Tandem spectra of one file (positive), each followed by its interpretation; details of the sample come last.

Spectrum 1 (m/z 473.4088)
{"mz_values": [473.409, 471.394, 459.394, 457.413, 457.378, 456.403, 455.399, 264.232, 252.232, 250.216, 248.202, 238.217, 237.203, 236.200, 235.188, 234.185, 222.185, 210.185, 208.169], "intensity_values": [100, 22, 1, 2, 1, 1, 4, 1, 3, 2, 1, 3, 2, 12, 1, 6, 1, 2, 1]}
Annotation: C30H53N2O2+; most likely C30H52N2O2 as [M+H]+. No structure assigned. Observed at 1300 s.
Peak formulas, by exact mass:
  m/z 473.409 C30H53N2O2+ precursor
  m/z 457.378 C29H49N2O2+ loss of CH4
  m/z 455.399 C30H51N2O+ loss of H2O
  m/z 264.232 C17H30NO+
  m/z 252.232 C16H30NO+
  m/z 250.216 C16H28NO+
  m/z 248.202 C16H26NO+
  m/z 238.217 C15H28NO+
  m/z 236.200 C15H26NO+
  m/z 234.185 C15H24NO+
  m/z 222.185 C14H24NO+
  m/z 210.185 C13H24NO+
  m/z 208.169 C13H22NO+
Structure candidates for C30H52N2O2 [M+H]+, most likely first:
  CC1CN2CCCC3CCCCCCC4OC5C(CCCCCC(C1=O)C32)CCCN5CC4C: 0.22
  other: 0.78

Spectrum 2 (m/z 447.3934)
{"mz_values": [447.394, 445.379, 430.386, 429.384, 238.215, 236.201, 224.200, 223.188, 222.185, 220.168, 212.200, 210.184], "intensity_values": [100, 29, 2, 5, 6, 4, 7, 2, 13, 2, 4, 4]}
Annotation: C28H51N2O2+; most likely C28H50N2O2 as [M+H]+. No structure assigned. Observed at 1301 s.
Peak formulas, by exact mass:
  m/z 447.394 C28H51N2O2+ precursor
  m/z 429.384 C28H49N2O+ loss of H2O
  m/z 238.215 C15H28NO+
  m/z 236.201 C15H26NO+
  m/z 224.200 C14H26NO+
  m/z 222.185 C14H24NO+
  m/z 220.168 C14H22NO+
  m/z 212.200 C13H26NO+
  m/z 210.184 C13H24NO+
Structure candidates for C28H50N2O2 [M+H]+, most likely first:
  xestospongin c, C1CCCC2CCCN3CCC(CCCCCCC4CCCN5CCC(CC1)OC45)OC23: 0.09
  OC1CCCCCCC2=CCCN(CCC(O)CCCCCCC3=CCCN(CC1)C3)C2: 0.09
  other: 0.82

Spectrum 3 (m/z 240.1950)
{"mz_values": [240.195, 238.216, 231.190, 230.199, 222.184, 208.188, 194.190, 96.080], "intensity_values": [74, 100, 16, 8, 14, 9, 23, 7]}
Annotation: Ion formula probably C14H26NO2+. Observed at 1303 s.

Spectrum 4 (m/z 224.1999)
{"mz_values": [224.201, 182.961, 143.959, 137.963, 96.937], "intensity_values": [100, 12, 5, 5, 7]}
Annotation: Ion formula probably C14H26NO+. A better scan would help confirm this. Observed at 1304 s.

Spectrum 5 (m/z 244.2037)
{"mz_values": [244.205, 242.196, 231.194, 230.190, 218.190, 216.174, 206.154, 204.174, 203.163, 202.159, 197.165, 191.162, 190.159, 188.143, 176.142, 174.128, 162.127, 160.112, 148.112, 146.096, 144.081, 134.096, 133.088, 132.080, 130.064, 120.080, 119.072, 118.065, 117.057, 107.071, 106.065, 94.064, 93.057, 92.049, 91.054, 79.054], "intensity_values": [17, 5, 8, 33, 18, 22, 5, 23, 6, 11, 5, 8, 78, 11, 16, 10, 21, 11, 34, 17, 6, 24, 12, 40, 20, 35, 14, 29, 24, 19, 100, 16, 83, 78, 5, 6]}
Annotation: C17H26N+; most likely C17H25N as [M+H]+. No structure assigned. Observed at 1311 s.
Peak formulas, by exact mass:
  m/z 244.205 C17H26N+ precursor
  m/z 130.064 C9H8N+
  m/z 118.065 C8H8N+
  m/z 106.065 C7H8N+
  m/z 94.064 C6H8N+
  m/z 92.049 C6H6N+
  m/z 91.054 C7H7+
  m/z 79.054 C6H7+

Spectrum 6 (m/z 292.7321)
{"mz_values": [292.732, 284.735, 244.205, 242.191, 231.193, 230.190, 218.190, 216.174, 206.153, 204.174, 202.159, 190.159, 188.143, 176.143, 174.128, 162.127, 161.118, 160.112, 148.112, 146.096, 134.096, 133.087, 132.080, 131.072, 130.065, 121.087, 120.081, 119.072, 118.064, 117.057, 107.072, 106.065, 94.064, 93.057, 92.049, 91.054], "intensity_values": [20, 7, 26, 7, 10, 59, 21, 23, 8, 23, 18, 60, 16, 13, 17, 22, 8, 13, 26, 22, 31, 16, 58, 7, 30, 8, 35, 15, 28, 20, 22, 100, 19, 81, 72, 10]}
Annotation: Small ions: 92.049 C6H6N+, 91.054 C7H7+. Observed at 1311 s.

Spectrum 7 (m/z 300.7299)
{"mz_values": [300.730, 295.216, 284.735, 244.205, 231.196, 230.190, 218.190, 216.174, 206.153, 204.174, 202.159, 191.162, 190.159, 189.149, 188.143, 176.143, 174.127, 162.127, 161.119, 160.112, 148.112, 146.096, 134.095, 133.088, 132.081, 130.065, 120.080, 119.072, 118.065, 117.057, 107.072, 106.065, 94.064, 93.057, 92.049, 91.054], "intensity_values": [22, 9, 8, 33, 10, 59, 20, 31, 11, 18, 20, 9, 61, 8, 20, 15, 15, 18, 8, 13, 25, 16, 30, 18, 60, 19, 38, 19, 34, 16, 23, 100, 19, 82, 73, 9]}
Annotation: Small ions: 92.049 C6H6N+, 91.054 C7H7+. Observed at 1312 s.

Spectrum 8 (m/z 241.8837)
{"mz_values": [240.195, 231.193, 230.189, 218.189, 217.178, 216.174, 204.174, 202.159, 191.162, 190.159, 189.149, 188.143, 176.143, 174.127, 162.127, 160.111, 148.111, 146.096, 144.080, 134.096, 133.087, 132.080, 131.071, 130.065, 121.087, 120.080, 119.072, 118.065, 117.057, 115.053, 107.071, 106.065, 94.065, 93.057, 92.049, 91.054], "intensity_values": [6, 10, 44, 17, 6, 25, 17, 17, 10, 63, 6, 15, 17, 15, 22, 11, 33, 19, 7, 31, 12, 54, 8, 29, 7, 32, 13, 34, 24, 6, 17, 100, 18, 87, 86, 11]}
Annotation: No annotation. Observed at 1315 s.

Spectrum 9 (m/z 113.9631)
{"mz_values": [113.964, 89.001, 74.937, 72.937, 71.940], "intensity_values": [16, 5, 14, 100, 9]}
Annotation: Reads as inorganic or metal-containing ion. Observed at 1316 s.

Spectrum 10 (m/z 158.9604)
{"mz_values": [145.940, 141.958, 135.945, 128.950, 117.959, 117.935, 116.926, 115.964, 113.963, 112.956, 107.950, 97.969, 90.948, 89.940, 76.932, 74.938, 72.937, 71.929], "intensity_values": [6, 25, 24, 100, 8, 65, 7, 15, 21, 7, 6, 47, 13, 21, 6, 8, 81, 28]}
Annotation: Probably not a sample metabolite as such: iron adduct ion, FeC3H5NO3+. Observed at 1335 s.

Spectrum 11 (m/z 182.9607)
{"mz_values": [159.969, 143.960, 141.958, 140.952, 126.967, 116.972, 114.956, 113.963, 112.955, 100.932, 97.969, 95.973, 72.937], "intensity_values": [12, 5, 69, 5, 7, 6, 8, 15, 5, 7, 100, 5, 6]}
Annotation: Reads as inorganic or metal-containing ion. Observed at 1343 s.

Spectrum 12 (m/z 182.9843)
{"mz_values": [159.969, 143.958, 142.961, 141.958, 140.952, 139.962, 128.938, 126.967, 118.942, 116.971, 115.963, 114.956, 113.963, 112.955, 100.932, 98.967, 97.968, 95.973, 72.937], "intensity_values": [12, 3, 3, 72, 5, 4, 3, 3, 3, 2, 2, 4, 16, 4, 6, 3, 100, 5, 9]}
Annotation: Reads as inorganic or metal-containing ion. Observed at 1351 s.

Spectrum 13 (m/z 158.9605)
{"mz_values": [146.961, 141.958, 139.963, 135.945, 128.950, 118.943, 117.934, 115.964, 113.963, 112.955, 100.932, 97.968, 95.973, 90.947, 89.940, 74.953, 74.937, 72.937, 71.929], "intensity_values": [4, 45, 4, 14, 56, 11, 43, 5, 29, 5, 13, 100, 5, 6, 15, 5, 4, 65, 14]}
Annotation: Probably not a sample metabolite as such: iron adduct ion, FeC3H5NO3+. Observed at 1369 s.

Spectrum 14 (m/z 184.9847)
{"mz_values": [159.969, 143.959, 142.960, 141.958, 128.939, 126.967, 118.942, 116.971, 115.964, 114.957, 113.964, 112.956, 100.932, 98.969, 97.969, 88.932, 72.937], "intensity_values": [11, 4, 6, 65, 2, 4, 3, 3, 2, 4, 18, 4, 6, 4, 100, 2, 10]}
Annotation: Reads as inorganic or metal-containing ion. Observed at 1383 s.

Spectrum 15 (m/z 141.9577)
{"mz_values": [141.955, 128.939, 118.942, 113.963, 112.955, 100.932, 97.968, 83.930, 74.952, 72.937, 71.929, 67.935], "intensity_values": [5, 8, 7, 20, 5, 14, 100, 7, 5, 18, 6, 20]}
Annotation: Reads as inorganic or metal-containing ion. A better scan would help confirm this. Observed at 1384 s.

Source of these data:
Sample origin: Xestospongia (sponge)
Sample: setting: Solomon Islands; method: C18 reversed phase, positive ESI, Bruker ImpactII Qq-TOF; material: frozen sponge tissue; extract: dichloromethane-methanol (1:1)
Title: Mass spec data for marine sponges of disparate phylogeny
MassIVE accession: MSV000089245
